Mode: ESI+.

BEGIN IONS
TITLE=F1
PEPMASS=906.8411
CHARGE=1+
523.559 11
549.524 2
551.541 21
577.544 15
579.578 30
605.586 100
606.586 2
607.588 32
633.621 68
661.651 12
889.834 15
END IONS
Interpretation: Ion formula probably C57H112NO6+. A better scan would help confirm this. RT = 4292 s

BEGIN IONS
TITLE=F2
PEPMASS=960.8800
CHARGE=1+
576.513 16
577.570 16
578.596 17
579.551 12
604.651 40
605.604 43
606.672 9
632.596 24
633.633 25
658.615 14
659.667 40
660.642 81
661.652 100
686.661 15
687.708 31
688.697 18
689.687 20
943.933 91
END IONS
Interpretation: Ion formula probably C61H116NO6+. What was isolated is the M+2 isotope of that ion. RT = 4285 s

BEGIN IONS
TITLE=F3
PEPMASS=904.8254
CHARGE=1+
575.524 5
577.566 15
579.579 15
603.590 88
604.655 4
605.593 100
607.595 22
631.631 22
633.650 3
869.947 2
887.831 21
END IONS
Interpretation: Ion formula probably C57H110NO6+. A better scan would help confirm this. RT = 4257 s

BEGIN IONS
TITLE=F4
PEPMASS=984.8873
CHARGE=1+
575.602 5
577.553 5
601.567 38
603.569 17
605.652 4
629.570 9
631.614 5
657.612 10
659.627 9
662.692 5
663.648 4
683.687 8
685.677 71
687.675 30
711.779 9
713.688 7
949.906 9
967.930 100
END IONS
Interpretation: Ion formula probably C63H118NO6+. A better scan would help confirm this. RT = 4286 s

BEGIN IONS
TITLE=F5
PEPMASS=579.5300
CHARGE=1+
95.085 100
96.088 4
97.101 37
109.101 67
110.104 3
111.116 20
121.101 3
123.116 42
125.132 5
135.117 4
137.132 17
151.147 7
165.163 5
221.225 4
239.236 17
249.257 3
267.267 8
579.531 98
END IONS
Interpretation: Ion formula probably C37H71O4+. RT = 4292 s.
Assigned peaks: m/z 95.085 C7H11+ | m/z 97.101 C7H13+ | m/z 109.101 C8H13+ | m/z 111.116 C8H15+ | m/z 123.116 C9H15+ | m/z 125.132 C9H17+ | m/z 137.132 C10H17+ | m/z 151.147 C11H19+ | m/z 165.163 C12H21+ | m/z 239.236 C16H31O+ | m/z 267.267 C18H35O+ | m/z 579.531 C37H71O4+ (precursor)

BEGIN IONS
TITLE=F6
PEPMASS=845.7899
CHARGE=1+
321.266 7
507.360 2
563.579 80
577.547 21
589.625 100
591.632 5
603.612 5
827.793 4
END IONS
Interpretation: Ion formula probably C55H105O5+. RT = 4262 s

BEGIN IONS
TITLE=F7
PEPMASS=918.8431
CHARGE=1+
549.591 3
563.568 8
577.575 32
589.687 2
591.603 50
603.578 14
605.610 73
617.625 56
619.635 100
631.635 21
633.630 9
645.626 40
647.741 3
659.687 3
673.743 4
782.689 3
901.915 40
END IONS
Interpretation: Ion formula probably C58H112NO6+. Likely class: Glycerolipids. RT = 4243 s.
Assigned peaks: m/z 591.603 C40H79O2+ | m/z 619.635 C42H83O2+ | m/z 631.635 C43H83O2+

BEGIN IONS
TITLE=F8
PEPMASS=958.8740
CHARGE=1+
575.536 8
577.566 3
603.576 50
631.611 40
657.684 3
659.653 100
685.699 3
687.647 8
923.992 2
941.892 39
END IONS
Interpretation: Ion formula probably C61H116NO6+. A better scan would help confirm this. RT = 4265 s

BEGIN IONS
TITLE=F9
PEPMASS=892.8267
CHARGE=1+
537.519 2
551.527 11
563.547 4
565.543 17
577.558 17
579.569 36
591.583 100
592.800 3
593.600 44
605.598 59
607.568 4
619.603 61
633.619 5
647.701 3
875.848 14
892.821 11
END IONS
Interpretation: Ion formula C56H110NO6+; adduct and structure open. A better scan would help confirm this. RT = 4259 s

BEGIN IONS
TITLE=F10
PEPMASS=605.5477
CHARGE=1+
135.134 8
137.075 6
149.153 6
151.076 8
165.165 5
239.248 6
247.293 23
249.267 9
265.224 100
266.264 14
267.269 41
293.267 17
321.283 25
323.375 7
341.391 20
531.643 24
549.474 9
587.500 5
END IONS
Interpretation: Ion formula C39H73O4+; adduct and structure open. A better scan would help confirm this. RT = 4270 s

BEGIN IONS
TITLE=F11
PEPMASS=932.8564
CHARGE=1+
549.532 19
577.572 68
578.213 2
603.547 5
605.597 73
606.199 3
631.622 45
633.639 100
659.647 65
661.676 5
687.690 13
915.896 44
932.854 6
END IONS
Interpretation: Ion formula C59H114NO6+; adduct and structure open. A better scan would help confirm this. RT = 4272 s

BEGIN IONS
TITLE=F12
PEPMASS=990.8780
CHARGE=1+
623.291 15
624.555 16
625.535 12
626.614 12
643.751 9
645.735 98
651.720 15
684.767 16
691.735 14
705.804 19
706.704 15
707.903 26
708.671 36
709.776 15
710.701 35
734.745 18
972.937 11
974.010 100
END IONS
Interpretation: Ion formula probably C65H116NO5+. Another ion of the same compound would help confirm this. RT = 4290 s

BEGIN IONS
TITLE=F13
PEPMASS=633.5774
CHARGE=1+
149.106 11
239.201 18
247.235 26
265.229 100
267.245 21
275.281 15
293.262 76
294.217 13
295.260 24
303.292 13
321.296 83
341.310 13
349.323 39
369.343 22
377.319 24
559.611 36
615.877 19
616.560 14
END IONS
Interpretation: Ion formula probably C41H77O4+. A better scan would help confirm this. RT = 4299 s

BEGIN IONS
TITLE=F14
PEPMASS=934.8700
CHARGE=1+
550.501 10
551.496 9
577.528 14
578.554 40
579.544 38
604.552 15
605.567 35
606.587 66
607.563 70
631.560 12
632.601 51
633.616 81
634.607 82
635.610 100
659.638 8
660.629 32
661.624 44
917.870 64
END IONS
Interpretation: Ion formula probably C59H116NO6+. A better scan would help confirm this. RT = 4282 s

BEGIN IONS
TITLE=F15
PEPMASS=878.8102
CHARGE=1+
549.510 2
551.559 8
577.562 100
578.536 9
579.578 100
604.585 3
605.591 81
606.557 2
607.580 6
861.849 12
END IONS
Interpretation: Ion formula C55H108NO6+; adduct and structure open. A better scan would help confirm this. RT = 4275 s

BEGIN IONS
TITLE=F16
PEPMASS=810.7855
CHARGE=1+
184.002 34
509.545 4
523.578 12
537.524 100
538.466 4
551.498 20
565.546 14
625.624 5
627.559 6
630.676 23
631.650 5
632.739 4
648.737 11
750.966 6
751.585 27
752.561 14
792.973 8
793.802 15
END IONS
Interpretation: C51H104NO5+; most likely C51H100O5 as [M+NH4]+. No structure assigned. RT = 4304 s

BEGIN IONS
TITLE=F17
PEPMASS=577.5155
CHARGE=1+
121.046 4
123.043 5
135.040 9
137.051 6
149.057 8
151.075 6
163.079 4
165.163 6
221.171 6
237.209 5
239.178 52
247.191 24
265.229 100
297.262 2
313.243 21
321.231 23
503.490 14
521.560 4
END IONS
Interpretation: Ion formula probably C37H69O4+. A better scan would help confirm this. RT = 4241 s

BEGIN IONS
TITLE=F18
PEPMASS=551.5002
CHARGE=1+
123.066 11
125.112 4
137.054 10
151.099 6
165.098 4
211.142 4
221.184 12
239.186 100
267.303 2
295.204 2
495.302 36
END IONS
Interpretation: Ion formula C35H67O4+; adduct and structure open. A better scan would help confirm this. RT = 4279 s

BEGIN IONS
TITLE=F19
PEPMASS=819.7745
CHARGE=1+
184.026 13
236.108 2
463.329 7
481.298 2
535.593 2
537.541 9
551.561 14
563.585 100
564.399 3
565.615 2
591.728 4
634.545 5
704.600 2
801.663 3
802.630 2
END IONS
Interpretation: Ion formula C53H103O5+; adduct and structure open. A better scan would help confirm this. Much of the strong signal is not assigned to this ion. RT = 4288 s

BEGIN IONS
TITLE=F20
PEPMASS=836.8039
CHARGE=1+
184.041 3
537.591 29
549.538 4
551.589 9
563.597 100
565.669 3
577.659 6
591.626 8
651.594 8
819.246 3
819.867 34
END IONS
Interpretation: Ion formula probably C53H106NO5+. A better scan would help confirm this. RT = 4264 s

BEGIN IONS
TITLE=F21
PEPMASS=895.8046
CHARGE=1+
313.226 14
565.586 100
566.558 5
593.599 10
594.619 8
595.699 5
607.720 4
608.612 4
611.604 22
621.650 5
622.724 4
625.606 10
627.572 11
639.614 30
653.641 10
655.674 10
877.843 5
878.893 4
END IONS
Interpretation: Ion formula C59H107O5+; adduct and structure open. A better scan would help confirm this. Much of the strong signal is not assigned to this ion. RT = 4269 s

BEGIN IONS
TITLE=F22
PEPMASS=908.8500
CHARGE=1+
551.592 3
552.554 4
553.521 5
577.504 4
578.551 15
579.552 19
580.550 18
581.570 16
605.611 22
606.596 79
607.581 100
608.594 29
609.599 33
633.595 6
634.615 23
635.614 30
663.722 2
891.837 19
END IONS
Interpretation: Ion formula probably C57H112NO6+. What was isolated is the M+2 isotope of that ion. RT = 4301 s

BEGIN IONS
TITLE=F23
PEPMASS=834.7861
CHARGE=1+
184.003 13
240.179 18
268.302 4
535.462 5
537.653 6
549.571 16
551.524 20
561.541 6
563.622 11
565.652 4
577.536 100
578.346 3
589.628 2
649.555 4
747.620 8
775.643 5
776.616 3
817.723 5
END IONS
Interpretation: Ion formula probably C53H104NO5+. A better scan would help confirm this. Much of the strong signal is not assigned to this ion. RT = 4250 s

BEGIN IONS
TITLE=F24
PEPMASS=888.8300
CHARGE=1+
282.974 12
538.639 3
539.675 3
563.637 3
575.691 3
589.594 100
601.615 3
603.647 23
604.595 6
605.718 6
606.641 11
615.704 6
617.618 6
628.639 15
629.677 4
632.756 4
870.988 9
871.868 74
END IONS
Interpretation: Ion formula probably C57H110NO5+. A better scan would help confirm this. RT = 4246 s

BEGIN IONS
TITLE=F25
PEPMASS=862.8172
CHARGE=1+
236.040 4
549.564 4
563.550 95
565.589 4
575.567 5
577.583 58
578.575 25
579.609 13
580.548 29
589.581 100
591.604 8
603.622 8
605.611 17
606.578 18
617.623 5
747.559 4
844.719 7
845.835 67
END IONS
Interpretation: Ion formula C55H108NO5+; adduct and structure open. A better scan would help confirm this. RT = 4245 s

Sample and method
Sample origin: Homo sapiens
Acquired on: LTQ Orbitrap Velos
Preparation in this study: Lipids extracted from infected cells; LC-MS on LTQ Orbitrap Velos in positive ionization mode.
Treatment: icSARS-CoV delta ORF6 mutant infection
Material: cells
Method: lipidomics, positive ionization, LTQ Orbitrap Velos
Strain: 2B4
Time: 36 h post-infection
Dose: MOI 5
Project: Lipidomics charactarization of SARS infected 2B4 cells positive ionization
Tags: proteomics
